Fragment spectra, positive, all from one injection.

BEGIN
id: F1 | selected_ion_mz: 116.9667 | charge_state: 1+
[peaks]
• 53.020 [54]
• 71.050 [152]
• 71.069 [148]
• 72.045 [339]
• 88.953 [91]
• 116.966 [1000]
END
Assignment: No formula scored well. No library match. RT = 3.9 min

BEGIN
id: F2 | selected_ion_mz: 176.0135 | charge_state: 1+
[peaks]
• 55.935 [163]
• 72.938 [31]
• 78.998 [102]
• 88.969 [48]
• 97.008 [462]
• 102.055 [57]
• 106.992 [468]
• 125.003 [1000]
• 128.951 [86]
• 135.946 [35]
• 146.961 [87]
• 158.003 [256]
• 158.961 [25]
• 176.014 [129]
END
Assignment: Mass differences fit H2O to 158.003. No formula scored well. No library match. RT = 3.9 min

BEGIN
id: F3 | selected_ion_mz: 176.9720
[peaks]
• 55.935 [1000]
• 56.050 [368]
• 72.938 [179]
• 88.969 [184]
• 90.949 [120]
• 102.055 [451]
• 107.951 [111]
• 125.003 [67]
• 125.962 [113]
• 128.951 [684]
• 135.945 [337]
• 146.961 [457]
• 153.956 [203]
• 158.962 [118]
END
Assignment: Likely inorganic or metal-containing ion. This scan alone may not settle the call. Estimated probability 0.78. RT = 3.9 min

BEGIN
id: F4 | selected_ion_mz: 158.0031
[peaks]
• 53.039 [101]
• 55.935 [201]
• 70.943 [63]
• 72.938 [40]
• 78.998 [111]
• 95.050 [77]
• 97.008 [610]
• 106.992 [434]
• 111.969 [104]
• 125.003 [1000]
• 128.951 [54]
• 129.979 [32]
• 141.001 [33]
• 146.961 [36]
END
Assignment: No formula scored well. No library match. RT = 3.8 min

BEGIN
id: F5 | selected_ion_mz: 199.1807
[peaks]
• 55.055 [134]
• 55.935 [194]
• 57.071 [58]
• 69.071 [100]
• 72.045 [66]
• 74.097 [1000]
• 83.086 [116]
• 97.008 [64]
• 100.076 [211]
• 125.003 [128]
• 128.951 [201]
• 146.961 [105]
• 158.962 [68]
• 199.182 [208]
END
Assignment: Best ion formula, uncertain: C11H23N2O+. Estimated probability 0.57. RT = 3.8 min.
Structure candidates for C11H22N2O [M+H]+, most likely first: 3-cyclohexyl-1,1-diethylurea, CCN(CC)C(=O)NC1CCCCC1 (0.35) | other (0.65)
Assigned peaks: 55.055 = C4H7+ (loss of C7H16N2O) | 57.071 = C4H9+ (loss of C7H14N2O) | 69.071 = C5H9+ (loss of C6H14N2O) | 72.045 = C3H6NO+ (loss of C8H17N) | 74.097 = C4H12N+ (loss of C7H11NO) | 83.086 = C6H11+ (loss of C5H12N2O) | 100.076 = C5H10NO+ (loss of C6H13N) | 199.182 = C11H23N2O+ precursor

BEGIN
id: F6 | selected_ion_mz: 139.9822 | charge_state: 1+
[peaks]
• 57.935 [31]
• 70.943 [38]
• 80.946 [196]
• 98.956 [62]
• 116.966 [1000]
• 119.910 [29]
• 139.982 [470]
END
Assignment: Likely inorganic or metal-containing ion. Estimated probability 0.80. RT = 3.9 min

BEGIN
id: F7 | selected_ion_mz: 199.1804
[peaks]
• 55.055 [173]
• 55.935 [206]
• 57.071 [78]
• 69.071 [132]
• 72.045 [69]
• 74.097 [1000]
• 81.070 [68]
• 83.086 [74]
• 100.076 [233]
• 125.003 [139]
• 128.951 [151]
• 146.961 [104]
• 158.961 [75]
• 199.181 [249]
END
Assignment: C11H23N2O+; most likely C11H22N2O as [M+H]+. No structure assigned. Class: Organic carbonic acids and derivatives. Estimated probability 0.86. RT = 3.9 min.
Structure candidates for C11H22N2O [M+H]+, most likely first: 3-cyclohexyl-1,1-diethylurea, CCN(CC)C(=O)NC1CCCCC1 (0.20) | other (0.80)
Assigned peaks: 55.055 = C4H7+ (loss of C7H16N2O) | 57.071 = C4H9+ (loss of C7H14N2O) | 69.071 = C5H9+ (loss of C6H14N2O) | 72.045 = C3H6NO+ (loss of C8H17N) | 74.097 = C4H12N+ (loss of C7H11NO) | 81.070 = C6H9+ (loss of C5H14N2O) | 83.086 = C6H11+ (loss of C5H12N2O) | 100.076 = C5H10NO+ (loss of C6H13N) | 199.181 = C11H23N2O+ precursor

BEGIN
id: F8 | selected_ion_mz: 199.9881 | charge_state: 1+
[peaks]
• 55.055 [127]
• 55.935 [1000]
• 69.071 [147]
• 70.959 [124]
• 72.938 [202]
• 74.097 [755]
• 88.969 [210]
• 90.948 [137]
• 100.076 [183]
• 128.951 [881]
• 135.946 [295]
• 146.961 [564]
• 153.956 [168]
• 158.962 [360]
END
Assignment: Likely inorganic or metal-containing ion. Estimated probability 0.80. RT = 3.8 min

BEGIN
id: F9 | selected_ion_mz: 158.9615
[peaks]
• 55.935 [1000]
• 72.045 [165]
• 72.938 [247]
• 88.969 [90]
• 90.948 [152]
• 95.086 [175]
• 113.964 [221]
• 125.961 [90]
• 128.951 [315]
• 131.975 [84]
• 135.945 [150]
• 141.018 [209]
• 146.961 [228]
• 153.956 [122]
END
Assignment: Likely inorganic or metal-containing ion. Estimated probability 0.80. RT = 3.9 min

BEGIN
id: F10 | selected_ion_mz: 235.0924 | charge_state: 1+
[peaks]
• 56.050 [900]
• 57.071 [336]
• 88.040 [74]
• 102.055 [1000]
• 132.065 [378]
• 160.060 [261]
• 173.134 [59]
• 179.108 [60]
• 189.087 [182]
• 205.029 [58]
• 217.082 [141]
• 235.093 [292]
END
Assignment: Tentatively Ethylenediaminetriacetic acid, O=C(O)CNCCN(CC(=O)O)CC(=O)O (C8H14N2O6, [M+H]+). Class: Carboxylic acids and derivatives. Estimated probability 0.69. RT = 4.0 min.
Structure candidates for C8H14N2O6 [M+H]+, most likely first: Ethylenediaminetriacetic acid, O=C(O)CNCCN(CC(=O)O)CC(=O)O (0.69) | other (0.31)
Assigned peaks: 56.050 = C3H6N+ (loss of C5H9NO6) | 57.071 = C4H9+ (loss of C4H6N2O6) | 88.040 = C3H6NO2+ (loss of C5H9NO4) | 102.055 = C4H8NO2+ (loss of C4H7NO4) | 132.065 = C5H10NO3+ (loss of C3H5NO3) | 160.060 = C6H10NO4+ (loss of C2H5NO2) | 189.087 = C7H13N2O4+ (loss of CH2O2) | 217.082 = C8H13N2O5+ (loss of H2O) | 235.093 = C8H15N2O6+ precursor

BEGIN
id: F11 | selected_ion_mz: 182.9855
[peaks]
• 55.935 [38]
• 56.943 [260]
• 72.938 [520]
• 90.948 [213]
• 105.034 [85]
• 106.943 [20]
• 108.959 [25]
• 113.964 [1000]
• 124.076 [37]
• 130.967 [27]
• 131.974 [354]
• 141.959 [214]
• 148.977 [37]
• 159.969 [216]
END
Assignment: Likely inorganic or metal-containing ion. Estimated probability 0.80. RT = 3.8 min

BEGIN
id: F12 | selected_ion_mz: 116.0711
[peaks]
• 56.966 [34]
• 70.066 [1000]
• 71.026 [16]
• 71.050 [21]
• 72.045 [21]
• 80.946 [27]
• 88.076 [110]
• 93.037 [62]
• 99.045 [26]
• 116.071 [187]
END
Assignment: Tentatively Proline, O=C(O)C1CCCN1 (C5H9NO2, [M+H]+). Estimated probability 0.63. RT = 3.8 min.
Structure candidates for C5H9NO2 [M+H]+, most likely first: Proline, O=C(O)C1CCCN1 (0.63) | other (0.37)
Assigned peaks: 70.066 = C4H8N+ (loss of CH2O2) | 88.076 = C4H10NO+ (loss of CO) | 116.071 = C5H10NO2+ precursor

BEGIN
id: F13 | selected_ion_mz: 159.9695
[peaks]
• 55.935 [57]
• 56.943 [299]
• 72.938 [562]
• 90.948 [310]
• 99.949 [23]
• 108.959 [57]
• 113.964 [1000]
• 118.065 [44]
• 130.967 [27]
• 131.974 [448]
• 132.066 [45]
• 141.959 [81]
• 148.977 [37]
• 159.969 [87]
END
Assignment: Likely inorganic or metal-containing ion. Estimated probability 0.80. RT = 3.8 min

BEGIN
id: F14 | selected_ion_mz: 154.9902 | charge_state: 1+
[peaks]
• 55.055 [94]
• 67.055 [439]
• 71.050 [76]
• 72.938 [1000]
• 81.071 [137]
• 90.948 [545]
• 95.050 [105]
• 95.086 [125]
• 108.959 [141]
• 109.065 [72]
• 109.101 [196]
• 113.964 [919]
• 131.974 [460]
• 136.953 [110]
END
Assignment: Reads as iron adduct ion (FeC4H7N2O+). Estimated probability 0.95. RT = 4.0 min

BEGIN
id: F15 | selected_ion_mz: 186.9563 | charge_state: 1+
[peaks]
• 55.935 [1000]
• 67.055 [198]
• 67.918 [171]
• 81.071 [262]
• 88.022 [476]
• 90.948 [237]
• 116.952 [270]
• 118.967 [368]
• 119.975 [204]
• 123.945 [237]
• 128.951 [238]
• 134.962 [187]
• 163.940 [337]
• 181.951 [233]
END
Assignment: Likely inorganic or metal-containing ion. Estimated probability 0.80. RT = 4.0 min

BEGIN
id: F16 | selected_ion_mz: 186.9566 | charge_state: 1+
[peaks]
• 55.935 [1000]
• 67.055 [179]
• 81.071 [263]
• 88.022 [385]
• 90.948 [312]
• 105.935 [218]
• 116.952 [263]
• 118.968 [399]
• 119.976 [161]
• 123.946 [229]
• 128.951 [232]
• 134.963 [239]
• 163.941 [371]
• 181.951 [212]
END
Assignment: Likely inorganic or metal-containing ion. Estimated probability 0.80. RT = 3.8 min

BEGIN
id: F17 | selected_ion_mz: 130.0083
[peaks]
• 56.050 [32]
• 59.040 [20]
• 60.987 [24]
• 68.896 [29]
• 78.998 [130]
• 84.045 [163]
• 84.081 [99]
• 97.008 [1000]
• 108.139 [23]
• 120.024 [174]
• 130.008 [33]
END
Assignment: Reads as aluminium adduct ion (AlC3H5NO3+). Estimated probability 0.52. RT = 3.8 min

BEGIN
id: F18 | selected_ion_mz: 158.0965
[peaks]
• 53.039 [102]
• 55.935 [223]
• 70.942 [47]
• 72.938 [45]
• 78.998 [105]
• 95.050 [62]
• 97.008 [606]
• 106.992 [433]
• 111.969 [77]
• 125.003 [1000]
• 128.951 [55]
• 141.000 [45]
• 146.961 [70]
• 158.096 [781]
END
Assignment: Best ion formula, uncertain: C11H12N+. The call may need more than this one scan. Much of the strong signal is not assigned to this ion. RT = 3.9 min

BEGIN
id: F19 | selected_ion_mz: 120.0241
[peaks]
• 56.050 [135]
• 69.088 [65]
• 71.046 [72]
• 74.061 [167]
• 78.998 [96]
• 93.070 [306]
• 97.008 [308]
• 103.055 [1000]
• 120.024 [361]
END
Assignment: No formula scored well. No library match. RT = 3.8 min

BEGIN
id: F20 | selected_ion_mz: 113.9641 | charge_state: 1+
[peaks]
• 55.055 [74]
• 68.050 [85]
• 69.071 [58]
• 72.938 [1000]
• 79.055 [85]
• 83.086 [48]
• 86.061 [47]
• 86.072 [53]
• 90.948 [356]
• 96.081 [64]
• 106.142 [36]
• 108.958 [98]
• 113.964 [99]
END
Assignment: Reads as iron adduct ion (FeC2H4NO+). Estimated probability 0.97. RT = 3.9 min

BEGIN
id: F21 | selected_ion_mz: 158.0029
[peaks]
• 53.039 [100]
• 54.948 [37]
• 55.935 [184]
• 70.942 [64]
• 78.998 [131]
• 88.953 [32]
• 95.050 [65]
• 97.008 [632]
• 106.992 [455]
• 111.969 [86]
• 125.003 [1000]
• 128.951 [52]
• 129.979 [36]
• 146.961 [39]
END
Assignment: No formula scored well. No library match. RT = 3.9 min

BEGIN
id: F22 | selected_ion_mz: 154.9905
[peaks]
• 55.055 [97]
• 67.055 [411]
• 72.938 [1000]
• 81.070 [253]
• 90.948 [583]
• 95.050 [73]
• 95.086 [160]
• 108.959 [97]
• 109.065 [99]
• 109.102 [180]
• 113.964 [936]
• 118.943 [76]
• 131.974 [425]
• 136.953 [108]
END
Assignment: Reads as iron adduct ion (FeC4H7N2O+). Estimated probability 0.95. RT = 3.9 min

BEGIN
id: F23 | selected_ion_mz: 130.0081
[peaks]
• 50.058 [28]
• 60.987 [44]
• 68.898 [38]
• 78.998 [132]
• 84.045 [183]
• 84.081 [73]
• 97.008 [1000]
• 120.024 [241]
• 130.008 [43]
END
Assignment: Reads as aluminium adduct ion (AlC3H5NO3+). Estimated probability 0.52. RT = 3.9 min

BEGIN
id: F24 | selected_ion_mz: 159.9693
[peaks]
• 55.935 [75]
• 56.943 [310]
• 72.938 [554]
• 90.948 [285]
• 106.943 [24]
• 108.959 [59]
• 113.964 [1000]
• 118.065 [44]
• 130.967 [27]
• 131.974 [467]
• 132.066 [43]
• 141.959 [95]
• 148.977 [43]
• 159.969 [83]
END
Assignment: Likely inorganic or metal-containing ion. Estimated probability 0.80. RT = 3.9 min

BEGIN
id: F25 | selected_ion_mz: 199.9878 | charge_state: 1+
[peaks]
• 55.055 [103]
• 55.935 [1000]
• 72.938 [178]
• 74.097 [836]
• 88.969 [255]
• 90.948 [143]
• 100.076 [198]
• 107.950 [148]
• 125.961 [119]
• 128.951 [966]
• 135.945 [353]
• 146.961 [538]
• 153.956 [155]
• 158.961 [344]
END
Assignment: Likely inorganic or metal-containing ion. Estimated probability 0.80. RT = 3.9 min

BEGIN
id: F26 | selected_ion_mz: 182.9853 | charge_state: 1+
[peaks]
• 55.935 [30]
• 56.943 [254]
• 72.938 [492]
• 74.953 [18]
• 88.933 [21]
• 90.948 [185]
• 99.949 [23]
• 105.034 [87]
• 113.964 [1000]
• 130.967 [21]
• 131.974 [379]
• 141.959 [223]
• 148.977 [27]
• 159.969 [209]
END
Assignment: Likely inorganic or metal-containing ion. Estimated probability 0.80. RT = 3.9 min

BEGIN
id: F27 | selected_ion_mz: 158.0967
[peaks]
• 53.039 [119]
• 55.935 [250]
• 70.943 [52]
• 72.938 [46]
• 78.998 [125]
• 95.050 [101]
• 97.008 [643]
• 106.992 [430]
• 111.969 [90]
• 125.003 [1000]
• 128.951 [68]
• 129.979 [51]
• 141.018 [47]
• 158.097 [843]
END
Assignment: No formula scored well. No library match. RT = 3.8 min

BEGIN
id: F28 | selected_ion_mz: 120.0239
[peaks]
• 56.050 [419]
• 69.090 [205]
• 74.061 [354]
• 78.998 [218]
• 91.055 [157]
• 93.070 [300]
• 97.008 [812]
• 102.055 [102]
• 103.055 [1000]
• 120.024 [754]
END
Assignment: No formula scored well. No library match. RT = 3.9 min

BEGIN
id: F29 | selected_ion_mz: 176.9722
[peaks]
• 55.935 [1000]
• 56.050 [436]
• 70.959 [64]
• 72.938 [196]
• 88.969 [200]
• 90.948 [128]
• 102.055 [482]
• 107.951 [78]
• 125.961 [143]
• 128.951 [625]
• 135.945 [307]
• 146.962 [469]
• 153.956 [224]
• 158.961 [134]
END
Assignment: Likely inorganic or metal-containing ion. This scan alone may not settle the call. Estimated probability 0.68. RT = 3.8 min

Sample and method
MS platform: Q Exactive
Preparation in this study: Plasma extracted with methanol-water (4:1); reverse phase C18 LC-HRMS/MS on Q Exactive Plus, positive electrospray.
Method: C18 positive, Q Exactive Plus
Run type: pooled QC
Study: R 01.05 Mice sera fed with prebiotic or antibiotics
Tags: C57Bl/6, Mice, plasma
Repository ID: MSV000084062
